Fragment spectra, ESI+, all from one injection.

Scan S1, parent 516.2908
- mz 116.0706 intens 7 <C5H10NO2+>
- mz 189.0757 intens 50 <C8H13O5+>
- mz 212.0918 intens 31 <C10H14NO4+>
- mz 215.1392 intens 11 <C10H19N2O3+>
- mz 229.1548 intens 11 <C11H21N2O3+>
- mz 240.1231 intens 11 <C12H18NO4+>
- mz 256.1544 intens 7 <C13H22NO4+>
- mz 258.1337 intens 7 <C12H20NO5+>
- mz 265.1547 intens 9 <C14H21N2O3+>
- mz 268.1180 intens 23 <C13H18NO5+>
- mz 286.1285 intens 100 <C13H20NO6+>
- mz 287.1320 intens 9
- mz 288.2031 intens 11
- mz 302.1599 intens 14 <C14H24NO6+>
- mz 311.1601 intens 20 <C15H23N2O5+>
- mz 339.1916 intens 24 <C17H27N2O5+>
- mz 367.1862 intens 41 <C18H27N2O6+>
- mz 401.2871 intens 27
- mz 402.2350 intens 10 <C19H34N2O7+•>
- mz 402.2902 intens 9
- mz 424.2441 intens 16 <C21H34N3O6+>
- mz 498.2811 intens 15 <C24H40N3O8+>
ID: Likely formula C24H41N3O9 ([M+H]+, ion C24H42N3O9+). Estimated probability 0.89. Elutes at 3.5 min.

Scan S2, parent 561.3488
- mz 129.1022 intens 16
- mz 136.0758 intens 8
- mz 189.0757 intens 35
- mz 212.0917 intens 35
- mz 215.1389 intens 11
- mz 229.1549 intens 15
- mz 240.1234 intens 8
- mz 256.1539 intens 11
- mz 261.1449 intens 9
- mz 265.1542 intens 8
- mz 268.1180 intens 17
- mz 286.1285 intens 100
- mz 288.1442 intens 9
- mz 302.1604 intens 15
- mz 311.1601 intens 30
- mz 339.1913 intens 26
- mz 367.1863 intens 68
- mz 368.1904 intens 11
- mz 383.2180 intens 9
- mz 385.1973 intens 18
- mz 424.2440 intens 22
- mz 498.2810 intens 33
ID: By mass alone: 136.0758 C8H10NO+. Elutes at 3.5 min.

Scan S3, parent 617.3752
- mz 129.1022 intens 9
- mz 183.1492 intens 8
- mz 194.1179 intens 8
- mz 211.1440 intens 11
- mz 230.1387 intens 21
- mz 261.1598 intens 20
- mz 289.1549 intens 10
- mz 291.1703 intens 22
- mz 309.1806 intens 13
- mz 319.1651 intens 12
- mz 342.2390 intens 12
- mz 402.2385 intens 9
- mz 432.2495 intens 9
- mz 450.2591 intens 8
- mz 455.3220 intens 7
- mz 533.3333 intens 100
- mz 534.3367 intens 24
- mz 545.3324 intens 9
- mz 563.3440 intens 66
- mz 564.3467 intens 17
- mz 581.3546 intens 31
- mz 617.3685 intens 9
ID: Losses from the precursor: 2 H2O to 581.3546, 3 H2O to 563.3440. Elutes at 3.5 min.

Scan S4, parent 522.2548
- mz 110.0712 intens 72 <C5H8N3+>
- mz 120.0808 intens 50
- mz 129.1022 intens 35
- mz 166.0612 intens 30 <C7H8N3O2+>
- mz 182.1175 intens 23 <C10H16NO2+>
- mz 189.0757 intens 32 <C8H13O5+>
- mz 234.1236 intens 68 <C12H16N3O2+>
- mz 238.1075 intens 35 <C12H16NO4+>
- mz 243.0863 intens 64 <C11H15O6+>
- mz 259.0811 intens 29 <C11H15O7+>
- mz 263.1391 intens 25 <C14H19N2O3+>
- mz 269.1609 intens 37 <C12H21N4O3+>
- mz 273.1707 intens 37
- mz 319.1765 intens 100 <C16H23N4O3+>
- mz 329.1606 intens 33
- mz 340.1386 intens 35 <C16H22NO7+>
- mz 347.1713 intens 80
- mz 363.1664 intens 49 <C17H23N4O5+>
- mz 391.1615 intens 41 <C18H23N4O6+>
- mz 460.2549 intens 27 <C23H34N5O5+>
- mz 478.2659 intens 31 <C23H36N5O6+>
- mz 522.2540 intens 39 <C24H36N5O8+ precursor>
ID: Best ion formula, uncertain: C24H36N5O8+. This spectrum alone may not be enough to confirm it. Estimated probability 0.55. Elutes at 3.5 min.

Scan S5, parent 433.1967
- mz 115.0389 intens 7 <C5H7O3+>
- mz 120.0808 intens 12
- mz 132.1019 intens 7 <C6H14NO2+>
- mz 143.0704 intens 7 <C7H11O3+>
- mz 166.0864 intens 8 <C9H12NO2+>
- mz 171.0653 intens 22 <C8H11O4+>
- mz 182.1176 intens 46 <C10H16NO2+>
- mz 189.0758 intens 100 <C8H13O5+>
- mz 211.1075 intens 6 <C10H15N2O3+>
- mz 212.0918 intens 6 <C10H14NO4+>
- mz 214.1075 intens 12 <C10H16NO4+>
- mz 228.1231 intens 6 <C11H18NO4+>
- mz 240.1231 intens 25 <C12H18NO4+>
- mz 256.1544 intens 89 <C13H22NO4+>
- mz 268.1179 intens 9 <C13H18NO5+>
- mz 273.1266 intens 12 <C20H17O+>
- mz 274.1649 intens 14 <C13H24NO5+>
- mz 302.1598 intens 11 <C14H24NO6+>
- mz 341.2070 intens 7
- mz 359.1602 intens 22 <C19H23N2O5+>
- mz 369.1479 intens 8
- mz 433.1967 intens 23 <C22H29N2O7+ precursor>
ID: Best ion formula, uncertain: C22H29N2O7+. This scan alone may not settle the call. Estimated probability 0.84. Elutes at 3.5 min.

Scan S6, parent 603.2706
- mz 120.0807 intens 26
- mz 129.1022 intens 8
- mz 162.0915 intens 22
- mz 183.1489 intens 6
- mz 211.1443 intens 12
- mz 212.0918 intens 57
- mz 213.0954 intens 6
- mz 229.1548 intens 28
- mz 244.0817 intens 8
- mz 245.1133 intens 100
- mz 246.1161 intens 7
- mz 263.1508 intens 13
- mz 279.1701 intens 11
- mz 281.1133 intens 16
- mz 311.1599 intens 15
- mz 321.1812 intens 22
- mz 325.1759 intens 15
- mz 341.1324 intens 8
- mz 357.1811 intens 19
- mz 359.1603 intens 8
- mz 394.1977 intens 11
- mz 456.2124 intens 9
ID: Formula candidates: C34H39N2O8+ (score 0.13, explains 93%). Elutes at 3.6 min.

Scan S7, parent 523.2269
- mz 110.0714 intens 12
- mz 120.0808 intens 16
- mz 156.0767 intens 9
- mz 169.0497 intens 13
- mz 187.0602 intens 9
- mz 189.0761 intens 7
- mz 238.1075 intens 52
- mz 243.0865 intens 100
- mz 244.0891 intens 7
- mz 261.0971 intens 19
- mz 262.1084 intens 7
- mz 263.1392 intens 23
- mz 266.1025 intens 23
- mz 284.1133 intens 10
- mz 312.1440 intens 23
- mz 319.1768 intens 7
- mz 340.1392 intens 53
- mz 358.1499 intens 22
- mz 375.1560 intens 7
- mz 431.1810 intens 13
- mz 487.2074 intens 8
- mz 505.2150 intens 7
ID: By mass alone: 169.0497 C8H9O4+, 156.0767 C6H10N3O2+, 110.0714 C5H8N3+. Elutes at 3.6 min.

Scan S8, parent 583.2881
- mz 112.0870 intens 5 <C5H10N3+>
- mz 120.0808 intens 22
- mz 211.1076 intens 9 <C10H15N2O3+>
- mz 213.1230 intens 5 <C10H17N2O3+>
- mz 229.1546 intens 11 <C11H21N2O3+>
- mz 231.0976 intens 6 <C9H15N2O5+>
- mz 242.0658 intens 9 <C10H12NO6+>
- mz 254.1139 intens 6 <C11H16N3O4+>
- mz 271.1401 intens 33 <C11H19N4O4+>
- mz 311.1240 intens 5 <C14H19N2O6+>
- mz 313.1545 intens 16 <C18H21N2O3+>
- mz 322.1876 intens 8
- mz 325.1753 intens 4 <C16H25N2O5+>
- mz 339.1187 intens 11 <C15H19N2O7+>
- mz 401.1821 intens 5 <C20H25N4O5+>
- mz 418.2085 intens 6 <C20H28N5O5+>
- mz 436.2192 intens 20 <C20H30N5O6+>
- mz 452.2281 intens 5 <C24H30N5O4+>
- mz 469.2560 intens 38 <C24H33N6O4+>
- mz 470.2590 intens 8
- mz 565.2766 intens 4 <C29H37N6O6+>
- mz 583.2878 intens 100 <C29H39N6O7+ precursor>
ID: Likely formula C29H38N6O7 ([M+H]+, ion C29H39N6O7+). Estimated probability 0.90. Elutes at 3.6 min.

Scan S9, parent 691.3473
- mz 116.0706 intens 7 <C5H10NO2+>
- mz 173.1284 intens 6 <C8H17N2O2+>
- mz 201.1233 intens 19 <C9H17N2O3+>
- mz 213.1234 intens 100 <C10H17N2O3+>
- mz 214.1270 intens 6
- mz 229.1548 intens 3
- mz 245.1286 intens 4 <C14H17N2O2+>
- mz 251.1213 intens 4
- mz 287.1424 intens 7
- mz 332.1638 intens 12
- mz 360.1918 intens 3
ID: Best ion formula, uncertain: C33H51N6O8S+. Estimated probability 0.89. Elutes at 3.6 min.

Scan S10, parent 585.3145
- mz 120.0807 intens 17
- mz 129.1022 intens 12
- mz 136.0756 intens 8 <C8H10NO+>
- mz 175.1192 intens 8 <C6H15N4O2+>
- mz 183.1491 intens 19 <C10H19N2O+>
- mz 211.1441 intens 25 <C11H19N2O2+>
- mz 212.0918 intens 100 <C10H14NO4+>
- mz 225.1236 intens 8 <C11H17N2O3+>
- mz 226.0713 intens 8 <C10H12NO5+>
- mz 229.1547 intens 32 <C11H21N2O3+>
- mz 244.0816 intens 28 <C10H14NO6+>
- mz 279.1701 intens 18 <C15H23N2O3+>
- mz 281.1133 intens 11 <C13H17N2O5+>
- mz 307.1653 intens 15 <C16H23N2O4+>
- mz 323.1243 intens 10 <C15H19N2O6+>
- mz 325.1758 intens 66 <C16H25N2O5+>
- mz 341.1342 intens 29 <C15H21N2O7+>
- mz 342.2388 intens 10 <C17H32N3O4+>
- mz 373.0878 intens 9 <C14H17N2O10+>
- mz 401.2877 intens 14
- mz 438.2599 intens 54 <C22H36N3O6+>
- mz 439.2634 intens 11
ID: Best ion formula, uncertain: C27H45N4O10+. This spectrum alone may not be enough to confirm it. Estimated probability 0.57. Elutes at 3.6 min.

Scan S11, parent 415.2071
- mz 132.1019 intens 14 <C6H14NO2+>
- mz 182.1176 intens 53 <C10H16NO2+>
- mz 183.0765 intens 100 <C8H11N2O3+>
- mz 184.0607 intens 9 <C8H10NO4+>
- mz 184.0799 intens 14
- mz 187.0601 intens 30 <C8H11O5+>
- mz 210.1123 intens 9 <C11H16NO3+>
- mz 212.0919 intens 10 <C10H14NO4+>
- mz 214.1073 intens 15 <C10H16NO4+>
- mz 228.1231 intens 28 <C11H18NO4+>
- mz 238.1076 intens 18 <C12H16NO4+>
- mz 252.1231 intens 24 <C13H18NO4+>
- mz 255.1338 intens 27 <C12H19N2O4+>
- mz 256.1180 intens 97 <C12H18NO5+>
- mz 256.1544 intens 13 <C13H22NO4+>
- mz 270.1336 intens 28 <C13H20NO5+>
- mz 284.1131 intens 39 <C13H18NO6+>
- mz 285.1447 intens 11 <C13H21N2O5+>
- mz 298.1286 intens 24 <C14H20NO6+>
- mz 323.1967 intens 10 <C17H27N2O4+>
- mz 325.1759 intens 52 <C16H25N2O5+>
- mz 369.2021 intens 27 <C18H29N2O6+>
ID: Likely formula C19H30N2O8 ([M+H]+, ion C19H31N2O8+). Estimated probability 0.88. Elutes at 3.6 min.

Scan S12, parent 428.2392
- mz 120.0807 intens 5
- mz 132.1020 intens 4 <C6H14NO2+>
- mz 138.0913 intens 3
- mz 140.0707 intens 3
- mz 166.0861 intens 4 <C9H12NO2+>
- mz 168.1020 intens 14 <C9H14NO2+>
- mz 184.0968 intens 3
- mz 212.0918 intens 8 <C10H14NO4+>
- mz 214.1074 intens 21 <C10H16NO4+>
- mz 215.1392 intens 30 <C10H19N2O3+>
- mz 269.1134 intens 9 <C12H17N2O5+>
- mz 311.1602 intens 100 <C15H23N2O5+>
- mz 312.1636 intens 12
- mz 313.6867 intens 3
- mz 387.2207 intens 4
ID: Likely formula C20H33N3O7 ([M+H]+, ion C20H34N3O7+). Estimated probability 0.87. Elutes at 3.6 min.

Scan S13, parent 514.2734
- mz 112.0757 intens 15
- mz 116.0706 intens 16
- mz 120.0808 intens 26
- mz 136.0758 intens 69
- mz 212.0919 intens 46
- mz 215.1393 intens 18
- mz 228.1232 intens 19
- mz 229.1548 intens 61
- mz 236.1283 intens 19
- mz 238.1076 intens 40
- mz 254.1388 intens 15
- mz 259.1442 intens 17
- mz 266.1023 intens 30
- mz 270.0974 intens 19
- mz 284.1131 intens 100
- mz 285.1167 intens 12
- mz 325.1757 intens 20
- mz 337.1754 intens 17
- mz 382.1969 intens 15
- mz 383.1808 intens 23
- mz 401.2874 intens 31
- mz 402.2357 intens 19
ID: By mass alone: 136.0758 C8H10NO+, 116.0706 C5H10NO2+, 112.0757 C6H10NO+. Often a marker: 136.0758 (tyrosine immonium); isomers are possible. Elutes at 3.6 min.

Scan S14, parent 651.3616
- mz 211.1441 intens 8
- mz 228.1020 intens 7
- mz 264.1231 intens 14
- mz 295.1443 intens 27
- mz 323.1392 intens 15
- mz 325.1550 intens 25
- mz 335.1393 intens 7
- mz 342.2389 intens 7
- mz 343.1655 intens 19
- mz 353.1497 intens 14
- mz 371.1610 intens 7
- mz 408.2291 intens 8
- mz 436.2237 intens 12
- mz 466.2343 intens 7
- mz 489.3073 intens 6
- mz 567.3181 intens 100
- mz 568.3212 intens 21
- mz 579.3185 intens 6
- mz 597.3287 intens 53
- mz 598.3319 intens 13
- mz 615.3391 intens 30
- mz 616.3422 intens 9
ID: Losses from the precursor: 2 H2O to 615.3391, 3 H2O to 597.3287. Elutes at 3.6 min.

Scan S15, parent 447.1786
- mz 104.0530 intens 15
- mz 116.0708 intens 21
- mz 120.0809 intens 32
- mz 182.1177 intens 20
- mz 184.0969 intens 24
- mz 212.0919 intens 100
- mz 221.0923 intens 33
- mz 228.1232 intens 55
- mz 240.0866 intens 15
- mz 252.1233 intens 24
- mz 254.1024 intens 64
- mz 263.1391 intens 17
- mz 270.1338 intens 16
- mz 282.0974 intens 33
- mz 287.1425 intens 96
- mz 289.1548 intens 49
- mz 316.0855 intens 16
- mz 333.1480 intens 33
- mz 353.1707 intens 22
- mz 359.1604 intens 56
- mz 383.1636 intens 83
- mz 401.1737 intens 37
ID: Likely calcium adduct ion: CaC15H36N2O8Cl+. Estimated probability 0.52. Elutes at 3.7 min.

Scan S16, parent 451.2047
- mz 120.0808 intens 47
- mz 144.0656 intens 9 <C6H10NO3+>
- mz 171.0653 intens 8 <C8H11O4+>
- mz 182.1176 intens 14 <C10H16NO2+>
- mz 184.0969 intens 7 <C9H14NO3+>
- mz 189.0758 intens 100 <C8H13O5+>
- mz 189.1234 intens 23 <C8H17N2O3+>
- mz 190.0791 intens 10
- mz 212.0916 intens 9 <C10H14NO4+>
- mz 234.1125 intens 21 <C13H16NO3+>
- mz 240.1231 intens 15 <C12H18NO4+>
- mz 256.1544 intens 30 <C13H22NO4+>
- mz 257.1579 intens 9
- mz 262.1074 intens 37 <C14H16NO4+>
- mz 263.1110 intens 10
- mz 274.1651 intens 13 <C13H24NO5+>
- mz 286.1287 intens 22 <C13H20NO6+>
- mz 302.1600 intens 20 <C14H24NO6+>
- mz 341.2072 intens 9 <C17H29N2O5+>
- mz 359.1603 intens 72 <C19H23N2O5+>
- mz 360.1638 intens 10
- mz 433.1969 intens 16
ID: Likely formula C20H32N2O8 ([M+Na]+, ion C20H32N2NaO8+). Another ion of the same compound would help confirm this. Estimated probability 0.81. Elutes at 3.7 min.

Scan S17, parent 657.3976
- mz 171.1492 intens 3
- mz 195.1131 intens 4
- mz 197.1286 intens 4 <C10H17N2O2+>
- mz 199.1441 intens 7 <C10H19N2O2+>
- mz 229.1549 intens 3
- mz 263.1392 intens 29 <C14H19N2O3+>
- mz 360.1920 intens 100 <C19H26N3O4+>
- mz 361.1950 intens 12
- mz 459.2597 intens 3
ID: Likely CC(C)C(N)C(=O)NC(C(=O)NC(C(=O)N1CCCC1C(=O)N1CCCC1C(=O)NC(Cc1ccccc1)C(=O)O)C(C)C)C(C)C or a close isomer (C34H52N6O7, [M+H]+). Class: Polypeptides. Estimated probability 0.72. Elutes at 3.7 min.
Possible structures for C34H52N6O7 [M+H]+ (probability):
  CC(C)C(N)C(=O)NC(C(=O)NC(C(=O)N1CCCC1C(=O)N1CCCC1C(=O)NC(Cc1ccccc1)C(=O)O)C(C)C)C(C)C: 0.72
  something else: 0.28

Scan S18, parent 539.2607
- mz 120.0807 intens 7
- mz 141.1023 intens 14 <C7H13N2O+>
- mz 183.1242 intens 21 <C8H15N4O+>
- mz 212.0918 intens 34 <C10H14NO4+>
- mz 215.1180 intens 6 <C13H15N2O+>
- mz 243.1130 intens 6 <C14H15N2O2+>
- mz 243.1493 intens 6 <C15H19N2O+>
- mz 270.1238 intens 8 <C15H16N3O2+>
- mz 285.1711 intens 13 <C16H21N4O+>
- mz 311.1600 intens 18 <C15H23N2O5+>
- mz 313.1676 intens 6
- mz 325.1755 intens 7 <C16H25N2O5+>
- mz 339.1706 intens 11 <C20H23N2O3+>
- mz 348.2032 intens 29 <C17H26N5O3+>
- mz 359.1605 intens 11
- mz 408.2138 intens 6 <C20H30N3O6+>
- mz 424.2444 intens 19
- mz 436.2231 intens 13 <C25H30N3O4+>
- mz 478.2449 intens 15 <C26H32N5O4+>
- mz 495.2717 intens 100 <C26H35N6O4+>
- mz 496.2747 intens 20
- mz 539.2607 intens 31 <C27H35N6O6+ precursor>
ID: Likely formula C27H34N6O6 ([M+H]+, ion C27H35N6O6+). Estimated probability 0.74. Elutes at 3.7 min.

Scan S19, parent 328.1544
- mz 136.0757 intens 2
- mz 186.0914 intens 13 <C12H12NO+>
- mz 214.0863 intens 57 <C13H12NO2+>
- mz 215.0899 intens 5
- mz 328.1544 intens 100 <C19H22NO4+ precursor>
ID: Likely formula C19H21NO4 ([M+H]+, ion C19H22NO4+). Estimated probability 0.73. Elutes at 3.7 min.

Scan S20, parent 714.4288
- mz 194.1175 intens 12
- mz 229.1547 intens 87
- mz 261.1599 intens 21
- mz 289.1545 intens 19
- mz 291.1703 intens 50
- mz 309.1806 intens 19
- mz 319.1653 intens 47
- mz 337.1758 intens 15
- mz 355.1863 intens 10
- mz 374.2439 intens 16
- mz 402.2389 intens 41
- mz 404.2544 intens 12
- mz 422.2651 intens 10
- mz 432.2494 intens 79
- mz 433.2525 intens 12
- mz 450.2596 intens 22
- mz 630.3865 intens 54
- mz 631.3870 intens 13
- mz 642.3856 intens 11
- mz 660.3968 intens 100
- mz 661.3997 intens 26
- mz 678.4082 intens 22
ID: Losses from the precursor: 2 H2O to 678.4082, 3 H2O to 660.3968. Elutes at 3.7 min.

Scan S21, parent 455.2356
- mz 110.0713 intens 1
- mz 118.0863 intens 1 <C5H12NO2+>
- mz 120.0807 intens 2
- mz 183.1493 intens 4 <C10H19N2O+>
- mz 210.0749 intens 2
- mz 211.1441 intens 5 <C11H19N2O2+>
- mz 212.0917 intens 9 <C10H14NO4+>
- mz 229.0684 intens 2 <C8H14NaO6+>
- mz 229.1546 intens 3 <C11H21N2O3+>
- mz 296.0765 intens 7
- mz 296.1470 intens 2 <C13H23NNaO5+>
- mz 297.1451 intens 2 <C14H21N2O5+>
- mz 311.1602 intens 18 <C15H23N2O5+>
- mz 324.1414 intens 3 <C14H23NNaO6+>
- mz 342.1524 intens 33 <C14H25NNaO7+>
- mz 342.2378 intens 2
- mz 343.1556 intens 3
- mz 363.1549 intens 2
- mz 409.1604 intens 10
- mz 410.1642 intens 1
- mz 415.1171 intens 3
- mz 455.2364 intens 100 <C20H36N2NaO8+ precursor>
ID: Likely formula C20H36N2O8 ([M+Na]+, ion C20H36N2NaO8+). Another ion of the same compound would help confirm this. Estimated probability 0.83. Elutes at 3.7 min.

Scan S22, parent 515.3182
- mz 112.0756 intens 14 <C6H10NO+>
- mz 120.0808 intens 23
- mz 136.0758 intens 26 <C8H10NO+>
- mz 200.1282 intens 6 <C10H18NO3+>
- mz 212.0919 intens 7 <C10H14NO4+>
- mz 215.1393 intens 7 <C10H19N2O3+>
- mz 228.1231 intens 8 <C11H18NO4+>
- mz 229.1548 intens 36 <C11H21N2O3+>
- mz 238.1077 intens 11 <C12H16NO4+>
- mz 259.1442 intens 11 <C15H19N2O2+>
- mz 266.1021 intens 7 <C13H16NO5+>
- mz 271.1766 intens 9 <C12H23N4O3+>
- mz 284.1129 intens 27 <C13H18NO6+>
- mz 286.1288 intens 17 <C13H20NO6+>
- mz 287.1387 intens 6
- mz 288.2030 intens 32 <C12H26N5O3+>
- mz 298.1284 intens 8 <C14H20NO6+>
- mz 339.1910 intens 6 <C17H27N2O5+>
- mz 401.2872 intens 100 <C18H37N6O4+>
- mz 402.2352 intens 25 <C17H32N5O6+>
- mz 402.2906 intens 12
- mz 515.3188 intens 75 <C23H43N6O7+ precursor>
ID: Likely formula C23H42N6O7 ([M+H]+, ion C23H43N6O7+). Estimated probability 0.80. Elutes at 3.7 min.

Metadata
Organism or sample type: Niastella sp. CF465
Instrument: Q Exactive
Study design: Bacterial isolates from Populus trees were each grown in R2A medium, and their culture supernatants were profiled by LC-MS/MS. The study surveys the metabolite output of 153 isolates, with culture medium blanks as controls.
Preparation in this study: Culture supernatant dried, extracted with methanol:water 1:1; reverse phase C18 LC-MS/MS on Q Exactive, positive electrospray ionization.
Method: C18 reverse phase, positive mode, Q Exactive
Material: culture supernatant
Strain: Niastella sp. CF465
Medium: R2A
Extract: methanol-water (1:1)
Study: Populus trees 153 microbial isolates
Keywords: Populus tree, Plant-microbiome
Repository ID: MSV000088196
